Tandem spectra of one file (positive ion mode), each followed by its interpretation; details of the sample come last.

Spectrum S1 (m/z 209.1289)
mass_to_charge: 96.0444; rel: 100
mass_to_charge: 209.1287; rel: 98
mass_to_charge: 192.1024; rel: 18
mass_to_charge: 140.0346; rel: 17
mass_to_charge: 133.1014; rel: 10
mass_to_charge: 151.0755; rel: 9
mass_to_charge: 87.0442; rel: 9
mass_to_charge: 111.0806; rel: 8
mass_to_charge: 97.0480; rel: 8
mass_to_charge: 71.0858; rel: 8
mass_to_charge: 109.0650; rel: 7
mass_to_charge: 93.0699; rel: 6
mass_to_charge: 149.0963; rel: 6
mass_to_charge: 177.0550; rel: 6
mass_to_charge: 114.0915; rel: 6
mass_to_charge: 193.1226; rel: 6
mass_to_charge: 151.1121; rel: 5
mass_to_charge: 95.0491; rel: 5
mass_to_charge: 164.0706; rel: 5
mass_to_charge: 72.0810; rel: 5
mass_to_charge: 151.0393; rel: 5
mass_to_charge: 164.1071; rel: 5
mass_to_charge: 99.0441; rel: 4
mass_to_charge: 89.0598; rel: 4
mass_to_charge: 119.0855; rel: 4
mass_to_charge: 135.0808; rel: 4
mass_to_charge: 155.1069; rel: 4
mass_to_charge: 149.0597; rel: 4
Tentative composition C11H17N2O2+. Estimated probability 0.79. Retention 1.1 min.
Assigned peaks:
71.0858 = C5H11+ loss of C6H6N2O2
72.0810 = C4H10N+ loss of C7H7NO2
87.0442 = C4H7O2+ loss of C7H10N2
93.0699 = C7H9+ loss of C4H8N2O2
95.0491 = C6H7O+ loss of C5H10N2O
96.0444 = C5H6NO+ loss of C6H11NO
99.0441 = C5H7O2+ loss of C6H10N2
109.0650 = C7H9O+ loss of C4H8N2O
111.0806 = C7H11O+ loss of C4H6N2O
114.0915 = C6H12NO+ loss of C5H5NO
119.0855 = C9H11+ loss of C2H6N2O2
133.1014 = C10H13+ loss of CH4N2O2
135.0808 = C9H11O+ loss of C2H6N2O
149.0597 = C9H9O2+ loss of C2H8N2
149.0963 = C10H13O+ loss of CH4N2O
151.0755 = C9H11O2+ loss of C2H6N2
151.1121 = C10H15O+ loss of CH2N2O
155.1069 = C9H15O2+ loss of C2H2N2
164.0706 = C9H10NO2+ loss of C2H7N
164.1071 = C10H14NO+ loss of CH3NO
192.1024 = C11H14NO2+ loss of NH3
209.1287 = precursor

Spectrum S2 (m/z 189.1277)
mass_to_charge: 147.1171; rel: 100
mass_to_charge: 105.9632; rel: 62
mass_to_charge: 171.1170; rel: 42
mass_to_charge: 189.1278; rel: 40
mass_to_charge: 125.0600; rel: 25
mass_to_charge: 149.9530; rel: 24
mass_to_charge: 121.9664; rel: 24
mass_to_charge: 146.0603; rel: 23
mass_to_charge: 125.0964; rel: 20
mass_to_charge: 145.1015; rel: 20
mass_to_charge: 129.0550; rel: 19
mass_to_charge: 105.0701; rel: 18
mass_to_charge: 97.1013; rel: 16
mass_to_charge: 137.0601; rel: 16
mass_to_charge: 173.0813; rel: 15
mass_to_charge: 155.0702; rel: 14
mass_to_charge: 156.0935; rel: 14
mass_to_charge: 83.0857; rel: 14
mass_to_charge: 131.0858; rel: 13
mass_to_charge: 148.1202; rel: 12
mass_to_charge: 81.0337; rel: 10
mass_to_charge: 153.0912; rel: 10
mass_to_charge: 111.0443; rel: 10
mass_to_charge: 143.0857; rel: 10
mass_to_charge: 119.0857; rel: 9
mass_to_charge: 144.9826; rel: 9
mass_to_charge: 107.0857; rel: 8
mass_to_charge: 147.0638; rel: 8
Tentative composition C13H17O+. This scan alone may not settle the call. Estimated probability 0.88. Retention 1.2 min.
Assigned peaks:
81.0337 = C5H5O+ loss of C8H12
83.0857 = C6H11+ loss of C7H6O
97.1013 = C7H13+ loss of C6H4O
105.0701 = C8H9+ loss of C5H8O
107.0857 = C8H11+ loss of C5H6O
119.0857 = C9H11+ loss of C4H6O
125.0964 = C8H13O+ loss of C5H4
131.0858 = C10H11+ loss of C3H6O
143.0857 = C11H11+ loss of C2H6O
145.1015 = C11H13+ loss of C2H4O
147.1171 = C11H15+ loss of C2H2O
156.0935 = C12H12+•
171.1170 = C13H15+ loss of H2O
189.1278 = precursor

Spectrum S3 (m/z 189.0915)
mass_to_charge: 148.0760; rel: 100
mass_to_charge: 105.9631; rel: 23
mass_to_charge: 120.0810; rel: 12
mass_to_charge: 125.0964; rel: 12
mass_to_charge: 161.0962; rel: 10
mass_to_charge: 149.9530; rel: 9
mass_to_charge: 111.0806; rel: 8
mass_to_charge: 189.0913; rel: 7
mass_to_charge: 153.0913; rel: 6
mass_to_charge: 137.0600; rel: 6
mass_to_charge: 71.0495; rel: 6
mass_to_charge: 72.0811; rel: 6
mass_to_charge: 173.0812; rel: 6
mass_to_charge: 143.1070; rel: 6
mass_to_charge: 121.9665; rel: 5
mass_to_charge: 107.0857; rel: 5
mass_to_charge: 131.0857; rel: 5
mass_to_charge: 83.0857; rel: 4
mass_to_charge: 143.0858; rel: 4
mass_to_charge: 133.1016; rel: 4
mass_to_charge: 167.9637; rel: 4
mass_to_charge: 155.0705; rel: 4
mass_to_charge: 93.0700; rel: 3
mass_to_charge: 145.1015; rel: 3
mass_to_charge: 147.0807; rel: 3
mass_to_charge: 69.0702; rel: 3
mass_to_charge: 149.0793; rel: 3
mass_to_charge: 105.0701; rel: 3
Fragments with one fitting formula: 125.0964 C8H13O+, 120.0810 C8H10N+, 111.0806 C7H11O+, 107.0857 C8H11+, 72.0811 C4H10N+, 71.0495 C4H7O+. No confident formula. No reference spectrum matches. Retention 2.7 min.

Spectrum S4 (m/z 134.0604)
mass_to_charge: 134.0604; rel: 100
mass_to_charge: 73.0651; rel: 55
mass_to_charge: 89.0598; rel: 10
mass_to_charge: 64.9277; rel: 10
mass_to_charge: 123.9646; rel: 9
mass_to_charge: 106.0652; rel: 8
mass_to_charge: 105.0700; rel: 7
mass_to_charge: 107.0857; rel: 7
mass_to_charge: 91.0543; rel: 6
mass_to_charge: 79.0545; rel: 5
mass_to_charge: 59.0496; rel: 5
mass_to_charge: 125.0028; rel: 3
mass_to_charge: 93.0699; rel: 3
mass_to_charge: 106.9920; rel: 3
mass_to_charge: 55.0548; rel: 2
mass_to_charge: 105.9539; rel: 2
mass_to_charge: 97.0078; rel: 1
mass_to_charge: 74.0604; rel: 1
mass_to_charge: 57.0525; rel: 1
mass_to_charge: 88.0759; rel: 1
Tentative composition C8H8NO+. This ion alone may not settle the call. Retention 2.6 min.

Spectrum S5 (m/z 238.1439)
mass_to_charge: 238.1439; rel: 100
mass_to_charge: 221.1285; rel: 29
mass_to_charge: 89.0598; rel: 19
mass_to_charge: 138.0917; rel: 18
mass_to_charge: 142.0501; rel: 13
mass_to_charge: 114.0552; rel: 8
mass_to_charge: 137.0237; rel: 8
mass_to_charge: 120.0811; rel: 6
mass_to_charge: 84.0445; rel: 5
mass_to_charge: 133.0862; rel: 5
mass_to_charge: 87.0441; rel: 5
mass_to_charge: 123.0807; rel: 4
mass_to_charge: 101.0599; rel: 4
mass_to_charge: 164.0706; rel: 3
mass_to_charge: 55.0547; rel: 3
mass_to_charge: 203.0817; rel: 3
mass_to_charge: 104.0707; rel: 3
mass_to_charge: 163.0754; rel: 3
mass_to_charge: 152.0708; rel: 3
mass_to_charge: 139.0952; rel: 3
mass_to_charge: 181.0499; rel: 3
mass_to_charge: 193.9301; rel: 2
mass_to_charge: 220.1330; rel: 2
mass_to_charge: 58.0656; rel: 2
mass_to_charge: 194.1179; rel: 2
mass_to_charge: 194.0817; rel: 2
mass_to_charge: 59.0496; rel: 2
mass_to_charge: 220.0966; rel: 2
The ion is C13H20NO3+. This ion alone may not settle the call. Estimated probability 0.91. Retention 1.2 min.
Assigned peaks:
55.0547 = C4H7+ loss of C9H13NO3
58.0656 = C3H8N+ loss of C10H12O3
59.0496 = C3H7O+ loss of C10H13NO2
84.0445 = C4H6NO+ loss of C9H14O2
87.0441 = C4H7O2+ loss of C9H13NO
101.0599 = C5H9O2+ loss of C8H11NO
104.0707 = C4H10NO2+ loss of C9H10O
114.0552 = C5H8NO2+ loss of C8H12O
120.0811 = C8H10N+ loss of C5H10O3
123.0807 = C8H11O+ loss of C5H9NO2
137.0237 = C7H5O3+ loss of C6H15N
138.0917 = C8H12NO+ loss of C5H8O2
142.0501 = C6H8NO3+ loss of C7H12
152.0708 = C8H10NO2+ loss of C5H10O
163.0754 = C10H11O2+ loss of C3H9NO
164.0706 = C9H10NO2+ loss of C4H10O
194.0817 = C10H12NO3+ loss of C3H8
194.1179 = C11H16NO2+ loss of C2H4O
220.1330 = C13H18NO2+ loss of H2O
238.1439 = precursor

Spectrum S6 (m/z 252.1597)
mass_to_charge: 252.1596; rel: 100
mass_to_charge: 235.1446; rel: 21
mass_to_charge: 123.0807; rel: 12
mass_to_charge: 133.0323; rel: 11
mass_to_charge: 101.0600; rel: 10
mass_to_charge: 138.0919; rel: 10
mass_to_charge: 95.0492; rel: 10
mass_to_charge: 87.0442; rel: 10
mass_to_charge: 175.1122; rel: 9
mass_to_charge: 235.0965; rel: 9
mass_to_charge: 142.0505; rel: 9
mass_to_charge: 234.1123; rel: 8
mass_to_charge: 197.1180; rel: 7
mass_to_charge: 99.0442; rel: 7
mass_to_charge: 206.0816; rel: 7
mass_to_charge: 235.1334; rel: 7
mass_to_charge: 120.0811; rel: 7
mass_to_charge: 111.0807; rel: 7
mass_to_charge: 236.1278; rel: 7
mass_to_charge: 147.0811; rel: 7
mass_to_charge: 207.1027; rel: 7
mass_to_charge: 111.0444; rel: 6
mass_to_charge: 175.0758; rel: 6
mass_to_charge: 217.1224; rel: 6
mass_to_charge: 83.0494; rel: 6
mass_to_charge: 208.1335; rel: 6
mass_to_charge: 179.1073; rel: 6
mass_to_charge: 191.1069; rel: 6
Tentative composition C14H22NO3+. Estimated probability 0.79. Retention 2.4 min.
Assigned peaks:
83.0494 = C5H7O+ loss of C9H15NO2
87.0442 = C4H7O2+ loss of C10H15NO
95.0492 = C6H7O+ loss of C8H15NO2
99.0442 = C5H7O2+ loss of C9H15NO
101.0600 = C5H9O2+ loss of C9H13NO
111.0444 = C6H7O2+ loss of C8H15NO
111.0807 = C7H11O+ loss of C7H11NO2
120.0811 = C8H10N+ loss of C6H12O3
123.0807 = C8H11O+ loss of C6H11NO2
138.0919 = C8H12NO+ loss of C6H10O2
142.0505 = C6H8NO3+ loss of C8H14
147.0811 = C10H11O+ loss of C4H11NO2
175.0758 = C11H11O2+ loss of C3H11NO
175.1122 = C12H15O+ loss of C2H7NO2
179.1073 = C11H15O2+ loss of C3H7NO
191.1069 = C12H15O2+ loss of C2H7NO
197.1180 = C11H17O3+ loss of C3H5N
207.1027 = C12H15O3+ loss of C2H7N
208.1335 = C12H18NO2+ loss of C2H4O
217.1224 = C14H17O2+ loss of H2O + NH3
235.1334 = C14H19O3+ loss of NH3
236.1278 = C13H18NO3+ loss of CH4
252.1596 = precursor

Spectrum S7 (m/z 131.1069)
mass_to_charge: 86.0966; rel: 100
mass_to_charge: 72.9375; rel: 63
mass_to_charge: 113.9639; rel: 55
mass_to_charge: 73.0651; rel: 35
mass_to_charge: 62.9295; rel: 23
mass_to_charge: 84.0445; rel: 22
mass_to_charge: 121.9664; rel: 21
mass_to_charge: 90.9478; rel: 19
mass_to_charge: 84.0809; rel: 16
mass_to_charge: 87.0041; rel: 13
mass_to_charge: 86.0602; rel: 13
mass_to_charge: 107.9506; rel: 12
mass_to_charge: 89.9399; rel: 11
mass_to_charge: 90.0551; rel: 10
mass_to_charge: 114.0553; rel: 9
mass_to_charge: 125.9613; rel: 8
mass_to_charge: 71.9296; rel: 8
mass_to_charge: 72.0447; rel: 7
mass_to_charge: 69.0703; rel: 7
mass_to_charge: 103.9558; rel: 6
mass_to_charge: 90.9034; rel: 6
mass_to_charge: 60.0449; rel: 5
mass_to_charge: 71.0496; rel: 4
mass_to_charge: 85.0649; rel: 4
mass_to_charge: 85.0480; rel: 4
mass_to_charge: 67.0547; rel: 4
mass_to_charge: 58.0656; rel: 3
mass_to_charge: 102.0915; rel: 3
Fragments with one fitting formula: 86.0966 C5H12N+, 86.0602 C4H8NO+, 84.0809 C5H10N+, 73.0651 C4H9O+, 72.0447 C3H6NO+, 69.0703 C5H9+, 60.0449 C2H6NO+. No confident formula. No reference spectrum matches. Retention 1.9 min.

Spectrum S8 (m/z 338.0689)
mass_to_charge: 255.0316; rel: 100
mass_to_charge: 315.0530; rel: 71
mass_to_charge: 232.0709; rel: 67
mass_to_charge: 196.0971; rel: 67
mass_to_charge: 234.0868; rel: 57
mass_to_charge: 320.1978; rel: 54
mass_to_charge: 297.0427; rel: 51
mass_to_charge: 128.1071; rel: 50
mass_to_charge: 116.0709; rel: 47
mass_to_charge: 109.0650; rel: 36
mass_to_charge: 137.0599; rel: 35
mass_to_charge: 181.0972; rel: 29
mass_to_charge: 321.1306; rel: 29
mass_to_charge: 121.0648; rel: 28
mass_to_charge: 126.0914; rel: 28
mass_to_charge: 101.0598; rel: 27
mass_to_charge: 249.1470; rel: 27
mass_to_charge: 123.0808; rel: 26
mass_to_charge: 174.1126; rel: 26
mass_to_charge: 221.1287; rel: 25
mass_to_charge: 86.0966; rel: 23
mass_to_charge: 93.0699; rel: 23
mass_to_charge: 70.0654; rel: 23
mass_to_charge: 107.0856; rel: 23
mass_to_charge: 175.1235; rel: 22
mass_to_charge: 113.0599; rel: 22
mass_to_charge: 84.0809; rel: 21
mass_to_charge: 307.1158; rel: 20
Fragments with one fitting formula: 128.1071 C7H14NO+, 126.0914 C7H12NO+, 123.0808 C8H11O+, 121.0648 C8H9O+, 116.0709 C5H10NO2+, 113.0599 C6H9O2+, 109.0650 C7H9O+, 107.0856 C8H11+, 101.0598 C5H9O2+, 93.0699 C7H9+, 86.0966 C5H12N+, 84.0809 C5H10N+, 70.0654 C4H8N+. No confident formula. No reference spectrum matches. Retention 2.7 min.

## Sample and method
Organism or sample type: Homo sapiens
MS platform: Q Exactive
Study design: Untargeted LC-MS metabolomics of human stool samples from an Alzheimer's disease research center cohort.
Material: stool
Data set: U19 Stanford ADRC Samples
Tags: metabolomics, stool samples
